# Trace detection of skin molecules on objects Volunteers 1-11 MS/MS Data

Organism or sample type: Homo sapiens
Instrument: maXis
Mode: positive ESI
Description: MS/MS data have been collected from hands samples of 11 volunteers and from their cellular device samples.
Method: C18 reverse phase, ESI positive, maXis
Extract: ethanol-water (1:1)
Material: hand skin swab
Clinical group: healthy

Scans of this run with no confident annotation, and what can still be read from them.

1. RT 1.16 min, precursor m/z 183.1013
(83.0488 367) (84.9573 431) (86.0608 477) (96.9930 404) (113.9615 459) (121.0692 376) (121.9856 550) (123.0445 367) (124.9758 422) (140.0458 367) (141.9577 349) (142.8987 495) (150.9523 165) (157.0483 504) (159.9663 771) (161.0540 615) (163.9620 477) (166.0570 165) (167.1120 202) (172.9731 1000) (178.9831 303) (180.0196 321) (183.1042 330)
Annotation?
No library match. No formula scored well. By mass alone: 123.0445 C7H7O2+.

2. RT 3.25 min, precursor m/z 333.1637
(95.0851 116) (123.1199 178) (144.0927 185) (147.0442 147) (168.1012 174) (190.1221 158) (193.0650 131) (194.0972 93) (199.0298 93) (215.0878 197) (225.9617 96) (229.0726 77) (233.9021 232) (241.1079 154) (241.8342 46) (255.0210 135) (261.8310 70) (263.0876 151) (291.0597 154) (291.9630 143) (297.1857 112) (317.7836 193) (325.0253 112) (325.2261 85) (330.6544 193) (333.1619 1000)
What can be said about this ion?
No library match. No formula scored well. Precursor loses HCl to 297.1857. By mass alone: 95.0851 C7H11+.

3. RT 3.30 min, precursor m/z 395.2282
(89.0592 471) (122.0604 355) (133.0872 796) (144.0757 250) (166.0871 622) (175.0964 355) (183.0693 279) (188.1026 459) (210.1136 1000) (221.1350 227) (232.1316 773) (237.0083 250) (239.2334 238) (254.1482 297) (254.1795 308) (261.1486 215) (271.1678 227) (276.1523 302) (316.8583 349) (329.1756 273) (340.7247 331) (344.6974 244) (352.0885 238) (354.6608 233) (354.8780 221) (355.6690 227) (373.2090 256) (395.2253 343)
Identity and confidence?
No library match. No formula scored well. By mass alone: 144.0757 C5H10N3O2+, 122.0604 C7H8NO+, 89.0592 C4H9O2+. Possible markers: 89.0592 (polyethylene glycol unit).
